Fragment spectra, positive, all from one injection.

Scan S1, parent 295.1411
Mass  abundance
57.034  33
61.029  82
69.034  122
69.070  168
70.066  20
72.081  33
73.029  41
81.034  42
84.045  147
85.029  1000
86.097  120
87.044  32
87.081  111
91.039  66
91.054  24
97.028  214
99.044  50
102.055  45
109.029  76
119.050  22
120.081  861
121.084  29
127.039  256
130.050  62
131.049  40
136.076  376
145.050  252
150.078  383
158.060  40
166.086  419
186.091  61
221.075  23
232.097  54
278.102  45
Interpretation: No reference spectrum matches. No confident formula. Fragments with one fitting formula: 130.050 C5H8NO3+, 120.081 C8H10N+, 91.039 C3H7O3+, 86.097 C5H12N+, 85.029 C4H5O2+, 84.045 C4H6NO+, 69.070 C5H9+, 69.034 C4H5O+, 61.029 C2H5O2+. Often a marker: 120.081 (phenylalanine immonium); isomers are possible. Eluted at 1.5 min.

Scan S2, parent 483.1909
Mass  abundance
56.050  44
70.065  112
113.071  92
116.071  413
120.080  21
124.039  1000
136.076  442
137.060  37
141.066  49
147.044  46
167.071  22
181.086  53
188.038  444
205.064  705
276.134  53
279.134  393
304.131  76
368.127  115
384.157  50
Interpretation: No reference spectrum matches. Formula candidates: C29H27N2O5+ (94% of fragment height). Fragments with one fitting formula: 116.071 C5H10NO2+, 113.071 C5H9N2O+, 70.065 C4H8N+. Eluted at 1.3 min.

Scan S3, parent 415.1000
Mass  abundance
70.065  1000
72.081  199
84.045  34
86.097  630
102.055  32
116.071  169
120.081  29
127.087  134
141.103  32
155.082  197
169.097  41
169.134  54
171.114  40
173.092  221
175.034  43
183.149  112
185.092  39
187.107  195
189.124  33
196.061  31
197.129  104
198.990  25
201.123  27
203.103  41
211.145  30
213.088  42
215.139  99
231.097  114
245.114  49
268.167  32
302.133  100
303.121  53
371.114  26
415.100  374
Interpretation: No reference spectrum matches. Formula candidates: C16H19N2O11+ (93% of fragment height). Fragments with one fitting formula: 173.092 C7H13N2O3+, 116.071 C5H10NO2+, 86.097 C5H12N+, 72.081 C4H10N+, 70.065 C4H8N+. Often a marker: 86.097 (leucine or isoleucine immonium), 70.065 (proline immonium); isomers are possible. Eluted at 1.1 min.

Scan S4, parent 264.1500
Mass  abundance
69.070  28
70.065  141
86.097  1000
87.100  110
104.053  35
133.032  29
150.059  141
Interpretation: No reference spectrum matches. Formula candidates: C17H18N3+ (42% of fragment height). Fragments with one fitting formula: 86.097 C5H12N+, 70.065 C4H8N+. Often a marker: 86.097 (leucine or isoleucine immonium); isomers are possible. Eluted at 1.1 min.

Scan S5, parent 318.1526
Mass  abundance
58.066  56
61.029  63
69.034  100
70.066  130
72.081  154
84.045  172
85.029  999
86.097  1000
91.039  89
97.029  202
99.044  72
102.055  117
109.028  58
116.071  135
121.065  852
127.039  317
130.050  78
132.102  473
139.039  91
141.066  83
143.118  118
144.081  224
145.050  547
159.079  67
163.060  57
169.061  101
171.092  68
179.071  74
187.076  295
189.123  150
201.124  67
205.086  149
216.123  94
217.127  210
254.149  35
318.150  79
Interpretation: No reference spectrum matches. No confident formula. Fragments with one fitting formula: 144.081 C10H10N+, 141.066 C6H9N2O2+, 116.071 C5H10NO2+, 102.055 C4H8NO2+, 91.039 C3H7O3+, 86.097 C5H12N+, 85.029 C4H5O2+, 84.045 C4H6NO+, 72.081 C4H10N+, 70.066 C4H8N+, 69.034 C4H5O+, 61.029 C2H5O2+, 58.066 C3H8N+. Often a marker: 86.097 (leucine or isoleucine immonium), 84.045 (glutamate or glutamine fragment); isomers are possible. Eluted at 1.1 min.

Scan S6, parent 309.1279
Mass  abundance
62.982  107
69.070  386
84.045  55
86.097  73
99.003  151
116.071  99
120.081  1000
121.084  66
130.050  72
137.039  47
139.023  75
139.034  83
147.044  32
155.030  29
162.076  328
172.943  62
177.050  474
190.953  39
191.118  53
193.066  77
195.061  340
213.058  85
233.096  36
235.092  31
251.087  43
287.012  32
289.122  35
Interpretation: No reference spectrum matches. No confident formula. Fragments with one fitting formula: 130.050 C5H8NO3+, 120.081 C8H10N+, 116.071 C5H10NO2+, 86.097 C5H12N+, 84.045 C4H6NO+, 69.070 C5H9+. Often a marker: 120.081 (phenylalanine immonium); isomers are possible. Eluted at 1.2 min.

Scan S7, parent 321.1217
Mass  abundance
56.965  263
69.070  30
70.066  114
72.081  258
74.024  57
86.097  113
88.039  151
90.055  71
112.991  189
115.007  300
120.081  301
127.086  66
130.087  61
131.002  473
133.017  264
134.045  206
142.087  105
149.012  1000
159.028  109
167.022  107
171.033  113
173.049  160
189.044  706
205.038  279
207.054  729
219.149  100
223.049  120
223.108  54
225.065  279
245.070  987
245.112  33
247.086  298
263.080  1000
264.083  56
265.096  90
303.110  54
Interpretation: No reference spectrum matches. Formula candidates: C11H21N4O5S+ (96% of fragment height). Fragments with one fitting formula: 142.087 C7H12NO2+, 130.087 C6H12NO2+, 120.081 C8H10N+, 90.055 C3H8NO2+, 88.039 C3H6NO2+, 86.097 C5H12N+, 74.024 C2H4NO2+, 72.081 C4H10N+, 70.066 C4H8N+. Often a marker: 120.081 (phenylalanine immonium); isomers are possible. Eluted at 1.2 min.

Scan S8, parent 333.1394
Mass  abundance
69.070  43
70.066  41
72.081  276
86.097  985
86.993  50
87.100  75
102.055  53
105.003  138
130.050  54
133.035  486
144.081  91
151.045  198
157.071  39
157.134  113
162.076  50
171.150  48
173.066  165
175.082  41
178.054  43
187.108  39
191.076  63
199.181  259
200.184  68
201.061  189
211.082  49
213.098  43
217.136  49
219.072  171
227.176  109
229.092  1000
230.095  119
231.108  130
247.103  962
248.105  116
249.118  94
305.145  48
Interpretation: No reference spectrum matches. No confident formula. Fragments with one fitting formula: 144.081 C10H10N+, 130.050 C5H8NO3+, 102.055 C4H8NO2+, 86.097 C5H12N+, 72.081 C4H10N+. Often a marker: 86.097 (leucine or isoleucine immonium); isomers are possible. Eluted at 1.3 min.

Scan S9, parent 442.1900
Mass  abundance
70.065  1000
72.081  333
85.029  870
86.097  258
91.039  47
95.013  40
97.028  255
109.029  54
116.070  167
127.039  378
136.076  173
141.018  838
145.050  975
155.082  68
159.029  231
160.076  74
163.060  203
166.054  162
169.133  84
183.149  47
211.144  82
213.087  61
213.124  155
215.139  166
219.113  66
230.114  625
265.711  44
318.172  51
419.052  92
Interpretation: Ion formula probably C17H32NO12+. Confidence 0.83. Eluted at 1.2 min.
Peak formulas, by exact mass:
- m/z 163.060 C6H11O5+
- m/z 160.076 C10H10NO+
- m/z 159.029 C6H7O5+
- m/z 145.050 C6H9O4+
- m/z 141.018 C6H5O4+
- m/z 127.039 C6H7O3+
- m/z 109.029 C6H5O2+
- m/z 97.028 C5H5O2+
- m/z 95.013 C5H3O2+
- m/z 91.039 C3H7O3+
- m/z 85.029 C4H5O2+

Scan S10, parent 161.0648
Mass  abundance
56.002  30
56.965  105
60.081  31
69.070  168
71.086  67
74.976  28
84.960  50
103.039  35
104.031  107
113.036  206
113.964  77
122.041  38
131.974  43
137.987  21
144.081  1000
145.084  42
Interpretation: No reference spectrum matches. No confident formula. Fragments with one fitting formula: 71.086 C5H11+, 69.070 C5H9+. Eluted at 1.3 min.

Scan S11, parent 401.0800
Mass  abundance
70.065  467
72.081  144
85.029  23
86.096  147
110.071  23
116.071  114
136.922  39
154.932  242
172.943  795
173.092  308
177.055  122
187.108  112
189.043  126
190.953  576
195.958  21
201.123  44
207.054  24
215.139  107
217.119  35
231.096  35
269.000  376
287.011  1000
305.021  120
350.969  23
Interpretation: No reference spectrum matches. No confident formula. Fragments with one fitting formula: 173.092 C7H13N2O3+, 116.071 C5H10NO2+, 86.096 C5H12N+, 72.081 C4H10N+, 70.065 C4H8N+. Often a marker: 70.065 (proline immonium); isomers are possible. Eluted at 1.3 min.

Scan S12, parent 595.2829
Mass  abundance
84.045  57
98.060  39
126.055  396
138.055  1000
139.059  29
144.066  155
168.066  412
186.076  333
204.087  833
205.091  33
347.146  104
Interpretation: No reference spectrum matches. No confident formula. Fragments with one fitting formula: 144.066 C6H10NO3+, 84.045 C4H6NO+. Eluted at 1.3 min.

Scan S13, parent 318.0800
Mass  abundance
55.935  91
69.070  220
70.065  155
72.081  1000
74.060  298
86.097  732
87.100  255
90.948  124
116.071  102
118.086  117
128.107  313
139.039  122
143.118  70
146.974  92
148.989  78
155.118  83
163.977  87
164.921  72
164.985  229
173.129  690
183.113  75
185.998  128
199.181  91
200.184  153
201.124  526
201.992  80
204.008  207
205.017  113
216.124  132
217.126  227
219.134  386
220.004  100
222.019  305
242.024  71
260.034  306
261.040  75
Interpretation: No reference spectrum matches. No confident formula. Fragments with one fitting formula: 118.086 C5H12NO2+, 116.071 C5H10NO2+, 86.097 C5H12N+, 74.060 C3H8NO+, 72.081 C4H10N+, 70.065 C4H8N+, 69.070 C5H9+. Often a marker: 86.097 (leucine or isoleucine immonium), 70.065 (proline immonium); isomers are possible. Eluted at 1.3 min.

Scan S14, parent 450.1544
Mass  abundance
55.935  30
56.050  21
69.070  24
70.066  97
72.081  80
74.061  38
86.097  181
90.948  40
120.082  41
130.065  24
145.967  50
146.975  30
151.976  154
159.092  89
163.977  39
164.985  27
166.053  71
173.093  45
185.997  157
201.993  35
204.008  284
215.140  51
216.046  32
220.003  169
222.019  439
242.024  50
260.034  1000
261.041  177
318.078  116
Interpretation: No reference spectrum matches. Formula candidates: C17H28N3O9S+ (97% of fragment height). Fragments with one fitting formula: 86.097 C5H12N+, 72.081 C4H10N+, 70.066 C4H8N+. Often a marker: 86.097 (leucine or isoleucine immonium); isomers are possible. Eluted at 1.3 min.

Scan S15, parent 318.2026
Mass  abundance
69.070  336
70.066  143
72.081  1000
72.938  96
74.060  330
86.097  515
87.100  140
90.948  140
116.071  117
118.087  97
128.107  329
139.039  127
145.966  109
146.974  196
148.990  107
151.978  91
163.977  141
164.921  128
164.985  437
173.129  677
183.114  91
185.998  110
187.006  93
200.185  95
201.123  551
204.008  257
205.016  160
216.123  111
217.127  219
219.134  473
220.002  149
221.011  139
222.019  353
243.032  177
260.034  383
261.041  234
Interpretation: Ion formula probably C14H28N3O5+. Confidence 0.83. Eluted at 1.3 min.
Peak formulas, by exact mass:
- m/z 219.134 C9H19N2O4+ loss of C5H9NO
- m/z 216.123 C10H18NO4+
- m/z 201.123 C9H17N2O3+
- m/z 183.114 C9H15N2O2+
- m/z 173.129 C8H17N2O2+
- m/z 139.039 C7H7O3+
- m/z 128.107 C7H14NO+
- m/z 118.087 C5H12NO2+
- m/z 116.071 C5H10NO2+
- m/z 86.097 C5H12N+
- m/z 74.060 C3H8NO+
- m/z 72.081 C4H10N+
- m/z 70.066 C4H8N+
- m/z 69.070 C5H9+

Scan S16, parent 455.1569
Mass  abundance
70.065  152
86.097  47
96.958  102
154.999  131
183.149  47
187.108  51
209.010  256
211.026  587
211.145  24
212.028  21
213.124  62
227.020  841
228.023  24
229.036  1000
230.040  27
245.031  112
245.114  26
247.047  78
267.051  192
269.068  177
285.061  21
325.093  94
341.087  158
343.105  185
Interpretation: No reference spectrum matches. Formula candidates: C22H23N4O7+ (92% of fragment height). Fragments with one fitting formula: 70.065 C4H8N+. Often a marker: 70.065 (proline immonium); isomers are possible. Eluted at 1.2 min.

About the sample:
Source given for the study: environmental samples
Acquired on: Q Exactive
Preparation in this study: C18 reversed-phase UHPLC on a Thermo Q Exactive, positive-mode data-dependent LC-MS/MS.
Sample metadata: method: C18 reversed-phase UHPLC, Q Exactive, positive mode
Data set: EMP 500 Metabolomics
